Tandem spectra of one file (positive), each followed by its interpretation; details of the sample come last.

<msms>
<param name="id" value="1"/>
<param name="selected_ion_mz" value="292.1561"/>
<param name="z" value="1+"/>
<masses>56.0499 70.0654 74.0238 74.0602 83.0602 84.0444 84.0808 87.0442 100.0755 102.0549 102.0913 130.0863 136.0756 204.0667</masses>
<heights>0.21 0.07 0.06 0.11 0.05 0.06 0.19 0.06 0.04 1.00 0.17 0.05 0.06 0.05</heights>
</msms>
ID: Low-mass fragments fit 136.0756 C8H10NO+, 102.0913 C5H12NO+, 102.0549 C4H8NO2+, 87.0442 C4H7O2+, 84.0808 C5H10N+, 84.0444 C4H6NO+, 74.0602 C3H8NO+, 74.0238 C2H4NO2+, 70.0654 C4H8N+, 56.0499 C3H6N+. Formula candidates: C13H26NO4S+ 0.11. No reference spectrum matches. Observed at 29 s.

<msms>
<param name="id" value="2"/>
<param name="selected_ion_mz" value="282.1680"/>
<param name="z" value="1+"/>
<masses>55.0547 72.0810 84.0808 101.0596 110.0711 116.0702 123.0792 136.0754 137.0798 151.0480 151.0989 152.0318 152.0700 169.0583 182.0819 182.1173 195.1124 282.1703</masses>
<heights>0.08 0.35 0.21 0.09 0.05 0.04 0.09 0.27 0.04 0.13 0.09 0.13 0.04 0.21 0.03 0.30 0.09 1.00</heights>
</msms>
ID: Low-mass fragments fit 136.0754 C8H10NO+, 116.0702 C5H10NO2+, 110.0711 C5H8N3+, 101.0596 C5H9O2+, 84.0808 C5H10N+, 72.0810 C4H10N+, 55.0547 C4H7+. Formula: undetermined. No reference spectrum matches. Observed at 35 s.

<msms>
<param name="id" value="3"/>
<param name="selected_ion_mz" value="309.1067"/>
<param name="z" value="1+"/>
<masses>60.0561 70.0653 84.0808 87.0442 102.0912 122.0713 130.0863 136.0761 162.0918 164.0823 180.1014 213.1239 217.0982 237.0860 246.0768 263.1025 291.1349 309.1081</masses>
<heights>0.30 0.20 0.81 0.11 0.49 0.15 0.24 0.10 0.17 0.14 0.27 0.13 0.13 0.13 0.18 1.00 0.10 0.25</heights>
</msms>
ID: Mass differences fit CH2O2 to 263.1025. Formula candidates: C14H17N2O6+ 0.60. The first would be C14H16N2O6 as [M+H]+. If C14H17N2O6+: assigned ions: 263.1025 C13H15N2O4+, 246.0768 C13H12NO4+, 237.0860 C11H13N2O4+, 180.1014 C10H14NO2+, 162.0918 C10H12NO+, 136.0761 C8H10NO+, 130.0863 C6H12NO2+, 102.0912 C5H12NO+, 87.0442 C4H7O2+, 84.0808 C5H10N+, 70.0653 C4H8N+. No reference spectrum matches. Observed at 26 s.

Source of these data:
Source: Mus musculus
Instrument: Q Exactive
Time: post stress
Extract: methanol-water (1:1)
Material: stool
Latitude and longitude as deposited: 42.06 N, 87.67 W
Method: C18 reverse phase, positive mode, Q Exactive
Strain: C57BL/6N
Sleep: ad libitum
Treatment: MV
Data set: ONR Primary - Stool
Keywords: sleep, GNPS, ONR, Stool, Metabolomics
